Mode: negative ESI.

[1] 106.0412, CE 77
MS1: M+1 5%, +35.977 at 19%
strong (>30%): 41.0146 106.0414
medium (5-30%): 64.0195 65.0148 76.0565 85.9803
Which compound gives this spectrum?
C5H4N3-; most likely C5H5N3 as [M-H]-. No structure assigned. RT = 903 s.
Peak formulas, by exact mass: m/z 64.0195 C4H2N-; m/z 65.0148 C3HN2-; m/z 106.0414 C5H4N3- (precursor)
Chance of each structure for C5H5N3 [M-H]-: 5-ethynyl-1H-imidazol-2-amine, C#Cc1cnc(N)[nH]1, p=10%; CC(CC#N)=NC#N (in silico), p=4%; other, p=86%

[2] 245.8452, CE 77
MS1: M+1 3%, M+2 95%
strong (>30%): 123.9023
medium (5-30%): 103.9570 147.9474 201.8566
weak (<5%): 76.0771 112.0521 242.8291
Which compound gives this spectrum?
Reads as inorganic or metal-containing ion. RT = 904 s

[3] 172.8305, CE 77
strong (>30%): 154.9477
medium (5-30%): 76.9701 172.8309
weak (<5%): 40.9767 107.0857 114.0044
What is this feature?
Reads as inorganic or metal-containing ion. The spectrum may be mixed. RT = 904 s

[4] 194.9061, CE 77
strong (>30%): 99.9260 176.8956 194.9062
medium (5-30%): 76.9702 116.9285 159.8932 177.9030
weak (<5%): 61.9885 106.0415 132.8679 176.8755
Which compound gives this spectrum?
Reads as inorganic or metal-containing ion. RT = 904 s

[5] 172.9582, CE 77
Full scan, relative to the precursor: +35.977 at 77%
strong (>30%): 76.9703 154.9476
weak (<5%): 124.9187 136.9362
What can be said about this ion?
Tentative composition C2H5O5S2-. A better scan would help confirm this. RT = 904 s.
Peak formulas, by exact mass: m/z 76.9703 CHO2S-; m/z 136.9362 C2HO3S2-; m/z 154.9476 C2H3O4S2-

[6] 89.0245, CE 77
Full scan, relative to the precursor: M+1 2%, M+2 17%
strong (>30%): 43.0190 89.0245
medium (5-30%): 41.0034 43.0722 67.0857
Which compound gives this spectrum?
Tentative composition C3H5O3-. RT = 905 s.
Peak formulas, by exact mass: m/z 41.0034 C2HO-; m/z 43.0190 C2H3O-; m/z 89.0245 C3H5O3- (precursor)

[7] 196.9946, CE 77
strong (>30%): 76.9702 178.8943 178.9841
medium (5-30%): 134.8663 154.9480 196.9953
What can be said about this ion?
Reads as inorganic or metal-containing ion. RT = 905 s

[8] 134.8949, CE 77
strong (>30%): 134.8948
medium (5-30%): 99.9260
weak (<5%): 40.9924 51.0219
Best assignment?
Reads as inorganic or metal-containing ion. A better scan would help confirm this. The spectrum may be mixed. RT = 905 s

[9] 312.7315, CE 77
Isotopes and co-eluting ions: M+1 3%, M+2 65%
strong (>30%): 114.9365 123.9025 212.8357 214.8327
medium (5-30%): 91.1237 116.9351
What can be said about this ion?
Reads as inorganic or metal-containing ion. RT = 905 s

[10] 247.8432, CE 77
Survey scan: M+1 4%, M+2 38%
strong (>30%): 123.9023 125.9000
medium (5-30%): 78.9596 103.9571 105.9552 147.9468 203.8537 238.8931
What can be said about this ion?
Reads as inorganic or metal-containing ion. RT = 906 s

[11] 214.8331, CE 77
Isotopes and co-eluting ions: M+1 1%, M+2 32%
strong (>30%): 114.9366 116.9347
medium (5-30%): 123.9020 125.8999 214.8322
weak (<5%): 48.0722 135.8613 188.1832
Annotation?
Reads as inorganic or metal-containing ion. RT = 906 s

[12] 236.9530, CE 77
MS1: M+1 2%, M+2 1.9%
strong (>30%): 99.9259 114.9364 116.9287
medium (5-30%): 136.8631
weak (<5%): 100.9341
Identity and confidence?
Reads as inorganic or metal-containing ion. A better scan would help confirm this. RT = 906 s

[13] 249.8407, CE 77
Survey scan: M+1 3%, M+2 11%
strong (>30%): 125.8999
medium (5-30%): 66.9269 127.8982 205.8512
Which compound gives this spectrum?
Reads as inorganic or metal-containing ion. RT = 907 s

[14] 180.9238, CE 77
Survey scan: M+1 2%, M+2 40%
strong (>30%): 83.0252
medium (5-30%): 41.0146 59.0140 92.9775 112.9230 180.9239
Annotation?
No confident formula. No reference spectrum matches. RT = 907 s

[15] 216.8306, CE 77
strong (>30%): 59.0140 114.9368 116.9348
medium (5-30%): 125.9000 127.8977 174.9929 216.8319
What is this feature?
Reads as inorganic or metal-containing ion. RT = 907 s

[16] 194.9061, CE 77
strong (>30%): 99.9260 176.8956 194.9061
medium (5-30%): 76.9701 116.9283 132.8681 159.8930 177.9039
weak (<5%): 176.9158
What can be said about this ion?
Reads as inorganic or metal-containing ion. RT = 908 s

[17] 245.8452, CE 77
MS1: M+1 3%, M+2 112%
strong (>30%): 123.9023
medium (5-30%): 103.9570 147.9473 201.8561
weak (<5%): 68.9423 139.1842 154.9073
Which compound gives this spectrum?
Reads as inorganic or metal-containing ion. RT = 908 s

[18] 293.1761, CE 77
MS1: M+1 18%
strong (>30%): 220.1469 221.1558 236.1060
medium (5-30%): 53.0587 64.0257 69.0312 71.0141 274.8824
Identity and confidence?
The ion is C17H25O4-. A better scan would help confirm this. RT = 908 s

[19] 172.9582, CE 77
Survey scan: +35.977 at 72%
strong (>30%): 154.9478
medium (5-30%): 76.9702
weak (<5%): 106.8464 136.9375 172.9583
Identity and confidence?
Tentative composition C2H5O5S2-. A better scan would help confirm this. RT = 908 s.
Peak formulas, by exact mass: m/z 76.9702 CHO2S-; m/z 154.9478 C2H3O4S2-; m/z 172.9583 C2H5O5S2- (precursor)

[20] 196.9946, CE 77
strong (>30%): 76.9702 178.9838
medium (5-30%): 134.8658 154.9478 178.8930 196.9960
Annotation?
Reads as inorganic or metal-containing ion. RT = 908 s

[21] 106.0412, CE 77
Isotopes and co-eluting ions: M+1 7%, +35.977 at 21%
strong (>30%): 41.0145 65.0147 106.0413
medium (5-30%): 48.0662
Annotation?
Tentative composition C5H4N3-. RT = 909 s.
Peak formulas, by exact mass: m/z 65.0147 C3HN2-; m/z 106.0413 C5H4N3- (precursor)

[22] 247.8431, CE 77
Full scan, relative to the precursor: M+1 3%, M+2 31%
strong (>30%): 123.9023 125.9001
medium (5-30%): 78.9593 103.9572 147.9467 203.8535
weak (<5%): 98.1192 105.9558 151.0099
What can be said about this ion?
Reads as inorganic or metal-containing ion. RT = 909 s

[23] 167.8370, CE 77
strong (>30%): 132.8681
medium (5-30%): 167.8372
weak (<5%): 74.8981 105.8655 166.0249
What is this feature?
Reads as inorganic or metal-containing ion. RT = 910 s

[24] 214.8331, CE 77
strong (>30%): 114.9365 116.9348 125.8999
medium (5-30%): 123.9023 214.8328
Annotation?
Reads as inorganic or metal-containing ion. RT = 910 s

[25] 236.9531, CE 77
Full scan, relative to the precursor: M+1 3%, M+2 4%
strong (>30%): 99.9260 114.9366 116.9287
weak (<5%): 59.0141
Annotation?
Reads as inorganic or metal-containing ion. A better scan would help confirm this. RT = 910 s

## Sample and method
Mass spectrometer: Thermo Orbitrap Exploris 240
Run type: blank
Sample metadata: material: Bacterial cells
Dataset: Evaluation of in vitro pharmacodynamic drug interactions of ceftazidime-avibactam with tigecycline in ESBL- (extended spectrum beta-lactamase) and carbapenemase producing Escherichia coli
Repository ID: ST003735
